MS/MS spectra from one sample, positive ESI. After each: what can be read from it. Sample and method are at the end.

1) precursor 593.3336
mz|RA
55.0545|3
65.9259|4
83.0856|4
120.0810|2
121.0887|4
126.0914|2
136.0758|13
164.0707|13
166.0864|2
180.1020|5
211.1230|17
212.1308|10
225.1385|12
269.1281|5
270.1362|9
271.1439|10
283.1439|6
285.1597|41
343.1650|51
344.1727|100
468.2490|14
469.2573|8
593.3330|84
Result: Likely formula C33H44N4O6 ([M+H]+, ion C33H45N4O6+). Likely class: Tetrapyrroles and derivatives. Eluted at 284 s.
Assigned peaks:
  m/z 136.0758 C8H10NO+
  m/z 164.0707 C9H10NO2+
  m/z 180.1020 C10H14NO2+
  m/z 211.1230 C14H15N2+
  m/z 225.1385 C15H17N2+
  m/z 269.1281 C16H17N2O2+
  m/z 271.1439 C16H19N2O2+
  m/z 283.1439 C17H19N2O2+
  m/z 285.1597 C17H21N2O2+
  m/z 343.1650 C19H23N2O4+
  m/z 344.1727 C19H24N2O4+•
  m/z 468.2490 C26H34N3O5+
  m/z 593.3330 C33H45N4O6+ (precursor)
Ranked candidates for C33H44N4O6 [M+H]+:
  CCC1=C(C)C(CC2=NC(=Cc3[nH]c(CC4NC(=O)C(C)C4CC)c(C)c3CCC(=O)O)C(CCC(=O)O)=C2C)NC1=O (in silico) 0.17
  not listed 0.83

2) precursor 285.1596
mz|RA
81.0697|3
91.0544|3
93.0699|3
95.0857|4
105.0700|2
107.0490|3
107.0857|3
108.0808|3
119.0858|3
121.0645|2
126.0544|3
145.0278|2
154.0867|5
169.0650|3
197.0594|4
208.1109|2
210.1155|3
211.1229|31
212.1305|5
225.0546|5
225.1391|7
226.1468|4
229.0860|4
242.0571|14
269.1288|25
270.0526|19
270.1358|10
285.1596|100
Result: Probably not a sample metabolite as such: calcium adduct ion, CaC11H28NO3Na+. Eluted at 285 s.

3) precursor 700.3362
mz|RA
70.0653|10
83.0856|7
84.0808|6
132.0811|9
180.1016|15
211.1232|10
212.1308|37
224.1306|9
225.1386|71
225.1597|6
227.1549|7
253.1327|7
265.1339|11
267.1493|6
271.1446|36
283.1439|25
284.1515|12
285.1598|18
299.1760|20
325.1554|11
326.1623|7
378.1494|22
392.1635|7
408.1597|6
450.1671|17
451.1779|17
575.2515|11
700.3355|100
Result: Best ion formula, uncertain: C32H55NNaO12S+. This ion alone may not settle the call. Eluted at 285 s.

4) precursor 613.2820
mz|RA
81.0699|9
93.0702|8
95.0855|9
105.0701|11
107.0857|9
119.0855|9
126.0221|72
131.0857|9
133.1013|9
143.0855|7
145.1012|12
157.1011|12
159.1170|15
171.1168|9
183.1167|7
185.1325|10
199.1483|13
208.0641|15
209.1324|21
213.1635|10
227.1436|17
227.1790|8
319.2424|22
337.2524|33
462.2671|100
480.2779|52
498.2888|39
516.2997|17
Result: Composition C26H49N2O10S2+; not identified further. Likely class: Steroids and steroid derivatives. Eluted at 285 s.
Assigned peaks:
  m/z 81.0699 C6H9+
  m/z 93.0702 C7H9+
  m/z 95.0855 C7H11+
  m/z 105.0701 C8H9+
  m/z 107.0857 C8H11+
  m/z 119.0855 C9H11+
  m/z 126.0221 C2H8NO3S+
  m/z 131.0857 C10H11+
  m/z 133.1013 C10H13+
  m/z 143.0855 C11H11+
  m/z 145.1012 C11H13+
  m/z 157.1011 C12H13+
  m/z 159.1170 C12H15+
  m/z 171.1168 C13H15+
  m/z 183.1167 C14H15+
  m/z 185.1325 C14H17+
  m/z 199.1483 C15H19+
  m/z 208.0641 C7H14NO4S+
  m/z 213.1635 C16H21+
  m/z 227.1436 C16H19O+
  m/z 227.1790 C17H23+
  m/z 516.2997 C26H46NO7S+ (H3NO3S lost)

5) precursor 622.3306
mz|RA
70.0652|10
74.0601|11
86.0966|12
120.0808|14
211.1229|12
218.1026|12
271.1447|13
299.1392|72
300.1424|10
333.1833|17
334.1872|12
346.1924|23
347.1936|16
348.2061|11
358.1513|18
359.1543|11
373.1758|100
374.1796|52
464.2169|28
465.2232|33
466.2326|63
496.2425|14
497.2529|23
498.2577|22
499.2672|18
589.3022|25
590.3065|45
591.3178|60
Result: By mass alone: 120.0808 C8H10N+, 86.0966 C5H12N+, 74.0601 C3H8NO+, 70.0652 C4H8N+. No formula scored well. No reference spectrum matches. Eluted at 286 s.

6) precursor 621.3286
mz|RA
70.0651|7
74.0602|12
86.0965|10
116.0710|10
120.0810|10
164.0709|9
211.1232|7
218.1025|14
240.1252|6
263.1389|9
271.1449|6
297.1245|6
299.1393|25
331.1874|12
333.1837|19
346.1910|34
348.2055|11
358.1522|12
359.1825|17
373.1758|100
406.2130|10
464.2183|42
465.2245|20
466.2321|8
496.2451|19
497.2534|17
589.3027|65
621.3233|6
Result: Likely formula C34H44N4O7 ([M+H]+, ion C34H45N4O7+). Likely class: Tetrapyrroles and derivatives. Eluted at 286 s.
Assigned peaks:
  m/z 70.0651 C4H8N+
  m/z 74.0602 C3H8NO+
  m/z 86.0965 C5H12N+
  m/z 116.0710 C5H10NO2+
  m/z 120.0810 C8H10N+
  m/z 164.0709 C9H10NO2+
  m/z 211.1232 C14H15N2+
  m/z 218.1025 C9H16NO5+
  m/z 263.1389 C14H19N2O3+
  m/z 271.1449 C16H19N2O2+
  m/z 297.1245 C17H17N2O3+
  m/z 299.1393 C17H19N2O3+
  m/z 331.1874 C15H27N2O6+
  m/z 346.1910 C22H24N3O+
  m/z 348.2055 C19H28N2O4+•
  m/z 358.1522 C19H22N2O5+•
  m/z 359.1825 C16H27N2O7+
  m/z 373.1758 C20H25N2O5+
  m/z 406.2130 C24H28N3O3+
  m/z 464.2183 C26H30N3O5+
  m/z 466.2321 C26H32N3O5+
  m/z 496.2451 C27H34N3O6+
  m/z 497.2534 C29H37O7+
  m/z 589.3027 C33H41N4O6+ (CH4O lost)
  m/z 621.3233 C34H45N4O7+ (precursor)
Ranked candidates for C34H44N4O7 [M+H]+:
  CCC1=C(C)C(Cc2[nH]c(C=C3N=C(C=C4NC(=O)C(C)C4C(C)OC)C(C)=C3CCC(=O)O)c(CCC(=O)O)c2C)NC1=O (in silico) 0.08
  CCC1=C(C)C(=O)NC1Cc1[nH]c(C=C2N=C(C=C3NC(=O)C(C)C3C(C)OC)C(C)=C2CCC(=O)O)c(CCC(=O)O)c1C (in silico) 0.05
  not listed 0.87

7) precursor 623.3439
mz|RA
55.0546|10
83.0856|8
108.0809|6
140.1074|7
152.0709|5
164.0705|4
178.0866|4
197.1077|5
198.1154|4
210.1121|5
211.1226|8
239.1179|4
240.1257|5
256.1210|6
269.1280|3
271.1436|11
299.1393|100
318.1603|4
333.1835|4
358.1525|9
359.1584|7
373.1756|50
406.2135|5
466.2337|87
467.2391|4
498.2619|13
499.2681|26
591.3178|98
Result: Likely formula C34H46N4O7 ([M+H]+, ion C34H47N4O7+). Likely class: Tetrapyrroles and derivatives. Eluted at 287 s.
Assigned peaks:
  m/z 55.0546 C4H7+
  m/z 83.0856 C6H11+
  m/z 108.0809 C7H10N+
  m/z 140.1074 C8H14NO+
  m/z 152.0709 C8H10NO2+
  m/z 197.1077 C13H13N2+
  m/z 210.1121 C11H16NO3+
  m/z 211.1226 C14H15N2+
  m/z 239.1179 C15H15N2O+
  m/z 271.1436 C16H19N2O2+
  m/z 299.1393 C17H19N2O3+
  m/z 373.1756 C20H25N2O5+
  m/z 406.2135 C24H28N3O3+
  m/z 466.2337 C26H32N3O5+
  m/z 591.3178 C33H43N4O6+ (CH4O lost)

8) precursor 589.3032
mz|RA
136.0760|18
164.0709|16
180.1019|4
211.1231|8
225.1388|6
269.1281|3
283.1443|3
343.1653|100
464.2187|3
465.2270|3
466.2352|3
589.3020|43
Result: Tentatively C=CC1=C(C)C(CC2=NC(=Cc3[nH]c(CC4NC(=O)C(C)=C4CC)c(C)c3CCC(=O)O)C(CCC(=O)O)=C2C)NC1=O (C33H40N4O6, [M+H]+). Likely class: Tetrapyrroles and derivatives. Eluted at 288 s.
Assigned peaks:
  m/z 136.0760 C8H10NO+
  m/z 164.0709 C9H10NO2+
  m/z 211.1231 C14H15N2+
  m/z 225.1388 C15H17N2+
  m/z 343.1653 C19H23N2O4+
  m/z 589.3020 C33H41N4O6+ (precursor)
Ranked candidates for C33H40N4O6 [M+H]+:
  C=CC1=C(C)C(CC2=NC(=Cc3[nH]c(CC4NC(=O)C(C)=C4CC)c(C)c3CCC(=O)O)C(CCC(=O)O)=C2C)NC1=O 0.64
  not listed 0.36

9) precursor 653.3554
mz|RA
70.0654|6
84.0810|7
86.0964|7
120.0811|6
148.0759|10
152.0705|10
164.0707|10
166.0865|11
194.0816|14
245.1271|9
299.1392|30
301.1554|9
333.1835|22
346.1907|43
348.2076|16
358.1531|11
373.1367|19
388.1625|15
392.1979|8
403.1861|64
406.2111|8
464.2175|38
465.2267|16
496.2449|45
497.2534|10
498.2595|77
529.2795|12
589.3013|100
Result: By mass alone: 152.0705 C8H10NO2+, 120.0811 C8H10N+, 86.0964 C5H12N+, 84.0810 C5H10N+, 70.0654 C4H8N+. No formula scored well. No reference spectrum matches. Eluted at 290 s.

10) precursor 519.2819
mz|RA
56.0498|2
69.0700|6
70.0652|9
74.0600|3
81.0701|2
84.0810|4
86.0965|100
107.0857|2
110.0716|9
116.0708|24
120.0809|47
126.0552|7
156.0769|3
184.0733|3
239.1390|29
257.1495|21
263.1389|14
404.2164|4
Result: Likely formula C26H38N4O7 ([M+H]+, ion C26H39N4O7+). Likely class: Carboxylic acids and derivatives. Eluted at 291 s.
Assigned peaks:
  m/z 69.0700 C5H9+
  m/z 70.0652 C4H8N+
  m/z 86.0965 C5H12N+
  m/z 110.0716 C5H8N3+
  m/z 116.0708 C5H10NO2+
  m/z 120.0809 C8H10N+
  m/z 126.0552 C6H8NO2+
  m/z 239.1390 C12H19N2O3+
  m/z 257.1495 C12H21N2O4+
  m/z 263.1389 C14H19N2O3+
  m/z 404.2164 C21H30N3O5+
Ranked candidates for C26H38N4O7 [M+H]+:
  CCC(C)C(NC(=O)C(NC(C)=O)C(C)O)C(=O)NC(Cc1ccccc1)C(=O)N1CCCC1C(=O)O (in silico) 0.12
  not listed 0.88

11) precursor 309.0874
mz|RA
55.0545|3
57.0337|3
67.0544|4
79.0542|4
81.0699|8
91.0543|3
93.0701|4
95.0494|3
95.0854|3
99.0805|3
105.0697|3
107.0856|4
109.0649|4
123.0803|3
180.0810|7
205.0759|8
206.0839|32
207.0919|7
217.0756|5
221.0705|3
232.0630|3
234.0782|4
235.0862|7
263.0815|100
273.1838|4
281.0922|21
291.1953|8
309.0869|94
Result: [M+H]+ of C17H12N2O4, probably Flazin, O=C(O)c1cc2c([nH]c3ccccc32)c(-c2ccc(CO)o2)n1. Likely class: Harmala alkaloids. Eluted at 292 s.
Assigned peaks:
  m/z 67.0544 C5H7+
  m/z 79.0542 C6H7+
  m/z 180.0810 C13H10N+
  m/z 205.0759 C14H9N2+
  m/z 206.0839 C14H10N2+•
  m/z 207.0919 C14H11N2+
  m/z 217.0756 C15H9N2+ (C2H4O4 lost)
  m/z 235.0862 C15H11N2O+ (C2H2O3 lost)
  m/z 263.0815 C16H11N2O2+ (CH2O2 lost)
  m/z 281.0922 C16H13N2O3+ (CO lost)
  m/z 309.0869 C17H13N2O4+ (precursor)
Ranked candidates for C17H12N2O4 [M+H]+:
  Flazin, O=C(O)c1cc2c([nH]c3ccccc32)c(-c2ccc(CO)o2)n1 0.71
  not listed 0.29

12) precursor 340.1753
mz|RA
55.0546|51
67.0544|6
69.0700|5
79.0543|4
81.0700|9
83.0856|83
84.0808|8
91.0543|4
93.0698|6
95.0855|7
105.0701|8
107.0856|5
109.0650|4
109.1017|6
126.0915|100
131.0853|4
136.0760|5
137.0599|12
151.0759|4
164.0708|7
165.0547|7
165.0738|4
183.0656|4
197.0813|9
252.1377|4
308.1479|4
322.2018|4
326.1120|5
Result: Best ion formula, uncertain: C17H26NO6+. Eluted at 294 s.
Assigned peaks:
  m/z 55.0546 C4H7+
  m/z 67.0544 C5H7+
  m/z 69.0700 C5H9+
  m/z 79.0543 C6H7+
  m/z 81.0700 C6H9+
  m/z 83.0856 C6H11+
  m/z 84.0808 C5H10N+
  m/z 93.0698 C7H9+
  m/z 95.0855 C7H11+
  m/z 105.0701 C8H9+
  m/z 107.0856 C8H11+
  m/z 109.1017 C8H13+
  m/z 126.0915 C7H12NO+
  m/z 136.0760 C8H10NO+
  m/z 137.0599 C8H9O2+
  m/z 164.0708 C9H10NO2+
  m/z 165.0547 C9H9O3+
  m/z 197.0813 C10H13O4+

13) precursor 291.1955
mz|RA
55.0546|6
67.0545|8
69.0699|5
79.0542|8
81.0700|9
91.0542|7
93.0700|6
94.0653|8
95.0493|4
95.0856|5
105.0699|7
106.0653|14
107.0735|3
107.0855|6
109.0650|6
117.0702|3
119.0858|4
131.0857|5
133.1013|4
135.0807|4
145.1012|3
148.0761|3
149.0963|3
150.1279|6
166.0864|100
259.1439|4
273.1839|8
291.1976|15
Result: Composition C18H27O3+; not identified further. Much of the strong signal is not assigned to this ion. Eluted at 295 s.

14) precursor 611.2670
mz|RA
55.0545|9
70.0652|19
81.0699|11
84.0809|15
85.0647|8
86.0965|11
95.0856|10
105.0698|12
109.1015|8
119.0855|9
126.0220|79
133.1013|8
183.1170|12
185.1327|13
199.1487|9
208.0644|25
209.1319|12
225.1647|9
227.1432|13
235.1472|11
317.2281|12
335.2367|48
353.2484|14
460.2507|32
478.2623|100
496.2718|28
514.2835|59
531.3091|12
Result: Likely formula C26H43NO10S2 ([M+NH4]+, ion C26H47N2O10S2+). Eluted at 295 s.
Assigned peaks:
  m/z 55.0545 C4H7+
  m/z 70.0652 C4H8N+
  m/z 81.0699 C6H9+
  m/z 84.0809 C5H10N+
  m/z 85.0647 C5H9O+
  m/z 86.0965 C5H12N+
  m/z 95.0856 C7H11+
  m/z 105.0698 C8H9+
  m/z 109.1015 C8H13+
  m/z 119.0855 C9H11+
  m/z 126.0220 C2H8NO3S+
  m/z 133.1013 C10H13+
  m/z 183.1170 C14H15+
  m/z 185.1327 C14H17+
  m/z 199.1487 C15H19+
  m/z 208.0644 C7H14NO4S+
  m/z 225.1647 C17H21+
  m/z 227.1432 C16H19O+
  m/z 460.2507 C23H40O7S+•
  m/z 514.2835 C26H44NO7S+ (H3NO3S lost)
  m/z 531.3091 C26H47N2O7S+ (SO3 lost)
Ranked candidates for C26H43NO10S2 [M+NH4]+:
  CC(CCC(=O)NCCS(=O)(=O)O)C1CCC2C3C(=O)CC4CC(OS(=O)(=O)O)CCC4(C)C3CC(O)C12C (in silico) 0.06
  CC(CCC(=O)NCCS(=O)(=O)O)C1CCC2C3C(OS(=O)(=O)O)CC4CC(=O)CCC4(C)C3CC(O)C12C (in silico) 0.04
  not listed 0.90

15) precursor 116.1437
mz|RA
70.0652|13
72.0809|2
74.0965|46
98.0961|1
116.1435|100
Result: Likely formula C7H17N ([M+H]+, ion C7H18N+). Likely class: Organonitrogen compounds. Eluted at 295 s.
Assigned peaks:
  m/z 72.0809 C4H10N+ (C3H8 lost)
  m/z 74.0965 C4H12N+ (C3H6 lost)
  m/z 116.1435 C7H18N+ (precursor)
Ranked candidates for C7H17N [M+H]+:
  Butylisopropylamine, CCCCNC(C)C 0.17
  methanidyl(dipropyl)azanium, [CH2-][NH+](CCC)CCC 0.03
  not listed 0.80

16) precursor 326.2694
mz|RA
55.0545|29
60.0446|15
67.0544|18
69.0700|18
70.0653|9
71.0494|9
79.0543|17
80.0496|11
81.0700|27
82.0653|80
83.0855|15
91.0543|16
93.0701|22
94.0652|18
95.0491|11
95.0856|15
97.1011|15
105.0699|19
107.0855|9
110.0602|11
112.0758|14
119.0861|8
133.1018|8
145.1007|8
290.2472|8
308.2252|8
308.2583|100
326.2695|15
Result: Tentatively the lipid SPB 19:3;O3 (C19H35NO3, [M+H]+). Eluted at 297 s.
Assigned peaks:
  m/z 55.0545 C4H7+
  m/z 60.0446 C2H6NO+
  m/z 67.0544 C5H7+
  m/z 69.0700 C5H9+
  m/z 70.0653 C4H8N+
  m/z 71.0494 C4H7O+
  m/z 79.0543 C6H7+
  m/z 80.0496 C5H6N+
  m/z 81.0700 C6H9+
  m/z 82.0653 C5H8N+
  m/z 83.0855 C6H11+
  m/z 91.0543 C7H7+
  m/z 93.0701 C7H9+
  m/z 94.0652 C6H8N+
  m/z 95.0491 C6H7O+
  m/z 95.0856 C7H11+
  m/z 97.1011 C7H13+
  m/z 105.0699 C8H9+
  m/z 107.0855 C8H11+
  m/z 110.0602 C6H8NO+
  m/z 112.0758 C6H10NO+
  m/z 119.0861 C9H11+
  m/z 133.1018 C10H13+
  m/z 145.1007 C11H13+
  m/z 290.2472 C19H32NO+ (2 H2O lost)
  m/z 308.2583 C19H34NO2+ (H2O lost)
  m/z 326.2695 C19H36NO3+ (precursor)

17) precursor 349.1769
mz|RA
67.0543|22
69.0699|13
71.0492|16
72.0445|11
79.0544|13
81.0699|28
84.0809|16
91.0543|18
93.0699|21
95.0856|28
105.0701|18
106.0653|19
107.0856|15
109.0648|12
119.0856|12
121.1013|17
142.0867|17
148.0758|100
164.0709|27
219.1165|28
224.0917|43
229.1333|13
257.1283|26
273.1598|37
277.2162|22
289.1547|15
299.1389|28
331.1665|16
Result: Best ion formula, uncertain: C18H25N2O5+. This ion alone may not settle the call. Eluted at 298 s.
Assigned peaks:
  m/z 67.0543 C5H7+
  m/z 69.0699 C5H9+
  m/z 71.0492 C4H7O+
  m/z 72.0445 C3H6NO+
  m/z 79.0544 C6H7+
  m/z 81.0699 C6H9+
  m/z 84.0809 C5H10N+
  m/z 91.0543 C7H7+
  m/z 93.0699 C7H9+
  m/z 95.0856 C7H11+
  m/z 105.0701 C8H9+
  m/z 106.0653 C7H8N+
  m/z 107.0856 C8H11+
  m/z 109.0648 C7H9O+
  m/z 119.0856 C9H11+
  m/z 121.1013 C9H13+
  m/z 142.0867 C7H12NO2+
  m/z 148.0758 C9H10NO+
  m/z 164.0709 C9H10NO2+
  m/z 219.1165 C17H15+
  m/z 224.0917 C11H14NO4+
  m/z 229.1333 C14H17N2O+
  m/z 257.1283 C15H17N2O2+ (C3H8O3 lost)
  m/z 273.1598 C16H21N2O2+ (C2H4O3 lost)
  m/z 289.1547 C16H21N2O3+ (C2H4O2 lost)
  m/z 299.1389 C17H19N2O3+ (CH6O2 lost)
  m/z 331.1665 C18H23N2O4+ (H2O lost)

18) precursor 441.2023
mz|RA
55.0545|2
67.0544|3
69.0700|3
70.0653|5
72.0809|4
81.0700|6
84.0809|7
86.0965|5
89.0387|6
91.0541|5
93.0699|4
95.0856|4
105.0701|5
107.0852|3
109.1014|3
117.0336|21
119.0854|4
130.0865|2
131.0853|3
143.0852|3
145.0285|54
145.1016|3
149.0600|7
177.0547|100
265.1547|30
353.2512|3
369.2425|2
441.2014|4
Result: [M+H]+ of C24H28N2O6, probably Diferuloyl putrescine, COc1cc(C=CC(=O)NCCCCNC(=O)C=Cc2ccc(O)c(OC)c2)ccc1O. Likely class: Cinnamic acids and derivatives. Eluted at 301 s.
Assigned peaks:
  m/z 70.0653 C4H8N+
  m/z 72.0809 C4H10N+
  m/z 81.0700 C6H9+
  m/z 84.0809 C5H10N+
  m/z 86.0965 C5H12N+
  m/z 89.0387 C7H5+
  m/z 91.0541 C7H7+ benzyl/tropylium
  m/z 95.0856 C7H11+
  m/z 105.0701 C8H9+
  m/z 117.0336 C8H5O+
  m/z 145.0285 C9H5O2+
  m/z 149.0600 C9H9O2+ from *C=Cc1ccc(O)c(OC)c1
  m/z 177.0547 C10H9O3+ feruloyl acylium
  m/z 265.1547 C14H21N2O3+ from *NCCCCNC(=O)C=Cc1ccc(O)c(OC)c1
  m/z 441.2014 C24H29N2O6+ (precursor)
Ranked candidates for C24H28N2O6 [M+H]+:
  Diferuloyl putrescine, COc1cc(C=CC(=O)NCCCCNC(=O)C=Cc2ccc(O)c(OC)c2)ccc1O 0.83
  not listed 0.17

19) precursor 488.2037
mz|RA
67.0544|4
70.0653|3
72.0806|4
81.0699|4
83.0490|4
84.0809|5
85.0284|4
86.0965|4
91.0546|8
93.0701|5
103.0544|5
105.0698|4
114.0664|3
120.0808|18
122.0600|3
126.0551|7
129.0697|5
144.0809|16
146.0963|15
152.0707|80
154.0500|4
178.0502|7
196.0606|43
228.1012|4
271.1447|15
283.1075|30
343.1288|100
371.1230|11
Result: Likely formula C24H29N3O8 ([M+H]+, ion C24H30N3O8+). Likely class: Carboxylic acids and derivatives. Eluted at 303 s.
Assigned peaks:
  m/z 84.0809 C5H10N+
  m/z 91.0546 C7H7+
  m/z 93.0701 C7H9+
  m/z 103.0544 C8H7+
  m/z 105.0698 C8H9+
  m/z 120.0808 C8H10N+
  m/z 126.0551 C6H8NO2+
  m/z 129.0697 C10H9+
  m/z 144.0809 C10H10N+
  m/z 146.0963 C10H12N+
  m/z 152.0707 C8H10NO2+
  m/z 154.0500 C7H8NO3+
  m/z 178.0502 C9H8NO3+
  m/z 196.0606 C9H10NO4+
  m/z 228.1012 C14H14NO2+
  m/z 271.1447 C16H19N2O2+
  m/z 283.1075 C16H15N2O3+
  m/z 343.1288 C18H19N2O5+
  m/z 371.1230 C19H19N2O6+

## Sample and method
Source: Mus musculus
Acquired on: Q Exactive
Material: feces
Strain: C57BL/6J
Method: Q Exactive
Data set: Hyperglycemic Gut Antibiotic Resilience
